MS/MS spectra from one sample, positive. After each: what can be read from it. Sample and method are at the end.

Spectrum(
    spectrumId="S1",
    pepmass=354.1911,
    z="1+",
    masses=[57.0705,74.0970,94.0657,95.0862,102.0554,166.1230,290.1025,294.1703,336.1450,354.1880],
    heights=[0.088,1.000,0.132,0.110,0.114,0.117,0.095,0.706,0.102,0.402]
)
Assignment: Tentative composition C18H28NO6+. A better scan would help confirm this. Confidence 0.80. Observed at 206 s.
Fragment ions: 57.0705 C4H9+ | 74.0970 C4H12N+ | 94.0657 C6H8N+ | 95.0862 C7H11+ | 102.0554 C4H8NO2+ | 166.1230 C10H16NO+ | 294.1703 C16H24NO4+ (loss of C2H4O2) | 354.1880 C18H28NO6+ (precursor)

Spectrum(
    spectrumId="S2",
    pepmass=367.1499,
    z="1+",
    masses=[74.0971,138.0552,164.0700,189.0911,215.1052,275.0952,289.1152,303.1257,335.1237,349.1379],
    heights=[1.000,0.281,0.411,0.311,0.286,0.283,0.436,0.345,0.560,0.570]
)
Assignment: Neutral losses: CH4O to 335.1237, C8H13NO5 to 164.0700. Fragments with one fitting formula: 138.0552 C7H8NO2+, 74.0971 C4H12N+. Observed at 189 s.

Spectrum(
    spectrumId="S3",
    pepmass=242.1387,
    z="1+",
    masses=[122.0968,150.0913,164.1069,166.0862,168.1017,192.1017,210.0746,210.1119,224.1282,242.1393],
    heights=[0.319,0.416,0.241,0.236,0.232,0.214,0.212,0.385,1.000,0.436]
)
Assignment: Ion C12H20NO4+, likely [M+H]+ of C12H19NO4; structure open. Confidence 0.88. Observed at 200 s.
Fragment ions: 122.0968 C8H12N+ | 150.0913 C9H12NO+ (loss of C3H8O3) | 164.1069 C10H14NO+ (loss of C2H6O3) | 166.0862 C9H12NO2+ (loss of C3H8O2) | 168.1017 C9H14NO2+ (loss of C3H6O2) | 192.1017 C11H14NO2+ (loss of CH6O2) | 224.1282 C12H18NO3+ (loss of H2O) | 242.1393 C12H20NO4+ (precursor)

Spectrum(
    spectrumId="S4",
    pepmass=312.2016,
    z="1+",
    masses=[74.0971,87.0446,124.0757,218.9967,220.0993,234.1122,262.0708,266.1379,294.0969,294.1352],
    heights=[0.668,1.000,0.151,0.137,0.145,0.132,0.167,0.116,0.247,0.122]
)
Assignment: Ion formula C13H30NO7+; adduct and structure open. A better scan would help confirm this. Confidence 0.97. Observed at 192 s.
Fragment ions: 87.0446 C4H7O2+

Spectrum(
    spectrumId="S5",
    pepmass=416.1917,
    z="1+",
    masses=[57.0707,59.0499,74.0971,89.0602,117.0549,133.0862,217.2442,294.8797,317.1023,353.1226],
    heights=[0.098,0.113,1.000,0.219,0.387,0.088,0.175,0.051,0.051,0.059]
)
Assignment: Tentative composition C19H30NO9+. Confidence 0.54. Observed at 212 s.
Fragment ions: 57.0707 C4H9+ | 59.0499 C3H7O+ | 74.0971 C4H12N+ | 89.0602 C4H9O2+ | 117.0549 C5H9O3+ | 133.0862 C6H13O3+ | 317.1023 C17H17O6+ (loss of C2H13NO3)

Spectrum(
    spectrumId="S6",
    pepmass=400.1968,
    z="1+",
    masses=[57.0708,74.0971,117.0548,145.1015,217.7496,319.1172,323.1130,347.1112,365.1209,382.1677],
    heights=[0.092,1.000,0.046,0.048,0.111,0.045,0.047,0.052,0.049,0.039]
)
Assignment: Tentative composition C19H30NO8+. A better scan would help confirm this. Confidence 0.84. Observed at 195 s.
Fragment ions: 57.0708 C4H9+ | 117.0548 C5H9O3+ | 145.1015 C11H13+ | 323.1130 C16H19O7+ (loss of C3H11NO)

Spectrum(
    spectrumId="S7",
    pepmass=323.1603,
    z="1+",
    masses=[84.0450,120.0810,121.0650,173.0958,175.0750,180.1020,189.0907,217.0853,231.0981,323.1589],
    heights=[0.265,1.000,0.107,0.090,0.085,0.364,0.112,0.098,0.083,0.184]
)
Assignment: Ion C16H23N2O5+, likely [M+H]+ of C16H22N2O5; structure open. A better scan would help confirm this. Confidence 0.91. Observed at 194 s.
Fragment ions: 84.0450 C4H6NO+ | 120.0810 C8H10N+ | 121.0650 C8H9O+ | 173.0958 C12H13O+ | 175.0750 C11H11O2+ | 180.1020 C10H14NO2+ | 189.0907 C12H13O2+ | 231.0981 C9H15N2O5+ (loss of C7H8) | 323.1589 C16H23N2O5+ (precursor)

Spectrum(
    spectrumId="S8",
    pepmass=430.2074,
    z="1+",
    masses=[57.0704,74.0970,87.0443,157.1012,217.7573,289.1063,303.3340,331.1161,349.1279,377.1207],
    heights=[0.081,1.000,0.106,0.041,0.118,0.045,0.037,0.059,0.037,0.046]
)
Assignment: Fragments with one fitting formula: 87.0443 C4H7O2+, 74.0970 C4H12N+, 57.0704 C4H9+. Observed at 227 s.

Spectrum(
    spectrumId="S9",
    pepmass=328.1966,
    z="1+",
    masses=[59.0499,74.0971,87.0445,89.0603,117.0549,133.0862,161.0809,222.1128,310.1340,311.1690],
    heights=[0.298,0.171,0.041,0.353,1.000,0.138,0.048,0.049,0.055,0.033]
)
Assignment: Tentatively COC(=O)COCCOCCOCCOCCOCCO (C13H26O8, [M+NH4]+). Confidence 0.69. Observed at 176 s.
Candidates for C13H26O8 [M+NH4]+, with the chance of each: COC(=O)COCCOCCOCCOCCOCCO: 69% | not listed: 31%
Fragment ions: 59.0499 C3H7O+ | 87.0445 C4H7O2+ | 89.0603 C4H9O2+ | 117.0549 C5H9O3+ | 133.0862 C6H13O3+ | 161.0809 C7H13O4+

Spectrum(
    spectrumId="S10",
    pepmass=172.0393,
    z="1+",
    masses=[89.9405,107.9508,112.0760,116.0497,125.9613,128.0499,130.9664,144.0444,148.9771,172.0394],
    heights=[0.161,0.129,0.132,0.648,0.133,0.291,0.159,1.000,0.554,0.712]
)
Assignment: Tentative composition C10H6NO2+. The call may need more than this one scan. Confidence 0.84. Observed at 187 s.
Fragment ions: 116.0497 C8H6N+ (loss of C2O2) | 128.0499 C9H6N+ (loss of CO2) | 144.0444 C9H6NO+ (loss of CO) | 172.0394 C10H6NO2+ (precursor)

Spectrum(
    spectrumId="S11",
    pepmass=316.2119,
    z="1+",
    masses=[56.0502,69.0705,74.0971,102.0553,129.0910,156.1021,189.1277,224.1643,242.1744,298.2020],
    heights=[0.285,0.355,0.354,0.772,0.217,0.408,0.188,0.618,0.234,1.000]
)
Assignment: Ion C16H30NO5+, likely [M+H]+ of C16H29NO5; structure open. Confidence 0.84. Observed at 209 s.
Fragment ions: 56.0502 C3H6N+ | 69.0705 C5H9+ | 74.0971 C4H12N+ | 102.0553 C4H8NO2+ | 129.0910 C7H13O2+ | 156.1021 C8H14NO2+ | 189.1277 C13H17O+ | 224.1643 C13H22NO2+ (loss of C3H8O3) | 298.2020 C16H28NO4+ (loss of H2O)

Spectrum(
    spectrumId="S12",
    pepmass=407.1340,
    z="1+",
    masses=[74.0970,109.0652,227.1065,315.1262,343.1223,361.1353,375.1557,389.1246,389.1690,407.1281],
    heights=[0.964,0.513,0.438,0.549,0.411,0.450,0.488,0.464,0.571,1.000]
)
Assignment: Tentative composition C20H23O9+. Observed at 194 s.

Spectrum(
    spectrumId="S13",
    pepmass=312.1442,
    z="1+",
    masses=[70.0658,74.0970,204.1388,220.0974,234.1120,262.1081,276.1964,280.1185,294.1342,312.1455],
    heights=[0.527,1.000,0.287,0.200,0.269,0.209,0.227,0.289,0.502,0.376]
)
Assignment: Tentatively Domoic acid, CC(=CC=CC(C)C(=O)O)C1CNC(C(=O)O)C1CC(=O)O (C15H21NO6, [M+H]+). Confidence 0.60. Observed at 242 s.
Candidates for C15H21NO6 [M+H]+, with the chance of each: Domoic acid, CC(=CC=CC(C)C(=O)O)C1CNC(C(=O)O)C1CC(=O)O: 60% | not listed: 40%
Fragment ions: 70.0658 C4H8N+ | 74.0970 C4H12N+ | 204.1388 C13H18NO+ | 220.0974 C12H14NO3+ (loss of C3H8O3) | 262.1081 C14H16NO4+ (loss of CH6O2) | 280.1185 C14H18NO5+ (loss of CH4O) | 294.1342 C15H20NO5+ (loss of H2O) | 312.1455 C15H22NO6+ (precursor)

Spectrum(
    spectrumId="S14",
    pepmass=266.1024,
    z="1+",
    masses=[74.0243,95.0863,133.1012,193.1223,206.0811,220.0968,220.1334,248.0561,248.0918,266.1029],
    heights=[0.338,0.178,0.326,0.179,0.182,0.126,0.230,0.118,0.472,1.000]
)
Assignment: Tentative composition C13H16NO5+. Confidence 0.90. Observed at 213 s.
Candidates for C13H15NO5 [M+H]+, with the chance of each: CC12C=CC3(O1)C(C(=O)N1CCCOC13)C2C(=O)O: 10% | not listed: 90%
Fragment ions: 74.0243 C2H4NO2+ | 95.0863 C7H11+ | 133.1012 C10H13+ | 206.0811 C11H12NO3+ (loss of C2H4O2) | 220.0968 C12H14NO3+ (loss of CH2O2) | 248.0918 C13H14NO4+ (loss of H2O) | 266.1029 C13H16NO5+ (precursor)

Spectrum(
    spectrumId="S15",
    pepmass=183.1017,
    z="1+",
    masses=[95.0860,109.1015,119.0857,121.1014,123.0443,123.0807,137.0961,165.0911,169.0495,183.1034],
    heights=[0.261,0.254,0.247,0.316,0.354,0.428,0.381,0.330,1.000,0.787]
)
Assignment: Ion C10H15O3+, likely [M+H]+ of C10H14O3; structure open. Confidence 0.77. Observed at 184 s.
Fragment ions: 95.0860 C7H11+ (loss of C3H4O3) | 109.1015 C8H13+ (loss of C2H2O3) | 119.0857 C9H11+ (loss of CH2O2 + H2O) | 121.1014 C9H13+ (loss of CH2O3) | 123.0443 C7H7O2+ (loss of C3H8O) | 123.0807 C8H11O+ (loss of C2H4O2) | 137.0961 C9H13O+ (loss of CH2O2) | 165.0911 C10H13O2+ (loss of H2O) | 183.1034 C10H15O3+ (precursor)

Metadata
Source given for the study: environmental samples
MS platform: Q Exactive HF
Study design: Non-targeted LC-MS/MS of dissolved organic matter from kelp forest seawater (solid phase extracts) and of algal extracts from two sites. Water was sampled at benthos and mid-water positions along a series of numbered positions.
Preparation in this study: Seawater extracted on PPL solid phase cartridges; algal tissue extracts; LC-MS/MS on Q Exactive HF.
Extract: PPL solid phase extraction
Water position: Mid_water
Material: seawater dissolved organic matter
Setting: kelp forest site 2
Data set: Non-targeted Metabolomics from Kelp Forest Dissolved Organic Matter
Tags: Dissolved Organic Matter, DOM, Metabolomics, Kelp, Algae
